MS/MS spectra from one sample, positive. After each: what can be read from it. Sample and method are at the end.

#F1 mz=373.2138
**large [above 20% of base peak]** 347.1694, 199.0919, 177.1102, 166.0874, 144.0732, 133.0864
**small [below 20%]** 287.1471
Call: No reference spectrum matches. Candidate ion formulas, none certain: C18H33N2O4S+, score 0.09. It comes off at 260 s.

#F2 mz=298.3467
**large [above 20% of base peak]** 298.3474 [precursor], 186.2213 [C12H28N+], 158.1901 [C10H24N+]
Call: Composition C20H44N+; not identified further. Class: Organonitrogen compounds. It comes off at 487 s.

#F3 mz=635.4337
**large [above 20% of base peak]** 635.4335 [precursor]
**small [below 20%]** 539.4170 [C28H59O9+ (loss of C3H5NaO2)], 177.1128, 133.0845
Call: C31H64NaO11+; most likely C31H64O11 as [M+Na]+. No structure assigned. This ion alone may not settle the call. It comes off at 493 s.

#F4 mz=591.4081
**large [above 20% of base peak]** 591.4069 [precursor]
**small [below 20%]** 495.3882 [C26H55O8+ (loss of C5H4O2)], 177.1122, 133.0862
Call: Best ion formula, uncertain: C31H59O10+. This ion alone may not settle the call. It comes off at 495 s.

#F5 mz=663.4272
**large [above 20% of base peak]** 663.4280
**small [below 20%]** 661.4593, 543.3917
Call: [M+Na]+ of C32H64O12; a weak lead is CCCCCCCCCCCC(=O)OCCOCCOCCOCCOCCOCCOCCOCCOCCOCCO or something close to it. This scan alone may not settle the call. It comes off at 498 s.
Candidates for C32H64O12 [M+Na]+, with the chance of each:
0.55 CCCCCCCCCCCC(=O)OCCOCCOCCOCCOCCOCCOCCOCCOCCOCCO
0.45 none of these

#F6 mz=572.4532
**large [above 20% of base peak]** 572.4504 [precursor], 283.2639 [C18H35O2+], 215.1281 [C11H19O4+]
**small [below 20%]** 285.2688, 284.2665, 216.1319, 133.0855
Call: Best ion formula, uncertain: C32H62NO7+. It comes off at 525 s.
Candidates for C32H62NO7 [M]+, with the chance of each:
0.14 CCCCCCCCCCCCCCCC(=O)OCC[N+](C)(CCO)CCOC(=O)CCCCCCCC(=O)O (in silico)
0.86 none of these

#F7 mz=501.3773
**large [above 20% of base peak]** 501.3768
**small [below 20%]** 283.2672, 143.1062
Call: Composition C26H54NaO7+; not identified further. This ion alone may not settle the call. It comes off at 579 s.

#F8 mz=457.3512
**large [above 20% of base peak]** 457.3508 [precursor]
**small [below 20%]** 340.3308, 339.3258 [C22H43O2+], 325.3154
Call: Best ion formula, uncertain: C24H50NaO6+. This ion alone may not settle the call. It comes off at 583 s.

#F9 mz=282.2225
**large [above 20% of base peak]** 282.2222 [precursor], 134.0965 [C9H12N+]
**small [below 20%]** 211.1349, 210.1276 [C15H16N+ (loss of C5H12)], 135.0991, 106.0645 [C7H8N+]
Call: [M+H]+ of C20H27N; best candidate, uncertain: N-phenyl-4-(2,4,4-trimethylpentan-2-yl)aniline, CC(C)(C)CC(C)(C)c1ccc(Nc2ccccc2)cc1. Class: Benzene and substituted derivatives. It comes off at 603 s.
Candidates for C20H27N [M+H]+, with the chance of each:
0.58 N-phenyl-4-(2,4,4-trimethylpentan-2-yl)aniline, CC(C)(C)CC(C)(C)c1ccc(Nc2ccccc2)cc1
0.10 DBDPA, CC(C)(C)c1ccc(Nc2ccc(C(C)(C)C)cc2)cc1
0.06 4-(2-methylheptan-2-yl)-N-phenylaniline, CCCCCC(C)(C)c1ccc(Nc2ccccc2)cc1
0.26 none of these

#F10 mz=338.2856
**large [above 20% of base peak]** 338.2852 [precursor], 134.0965 [C9H12N+]
**small [below 20%]** 268.2008, 267.1982, 266.1910 [C19H24N+ (loss of C5H12)], 135.0995
Call: [M+H]+ of C24H35N, probably CC(C)(C)CC(C)(C)c1ccc(Nc2ccc(C(C)(C)C)cc2)cc1. Class: Benzene and substituted derivatives. It comes off at 664 s.
Candidates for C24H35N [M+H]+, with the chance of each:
0.75 CC(C)(C)CC(C)(C)c1ccc(Nc2ccc(C(C)(C)C)cc2)cc1
0.25 none of these

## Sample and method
Source given for the study: Homo sapiens
Mass spectrometer: maXis
Sample: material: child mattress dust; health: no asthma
Data set: Mattress Dust
Tags: asthma
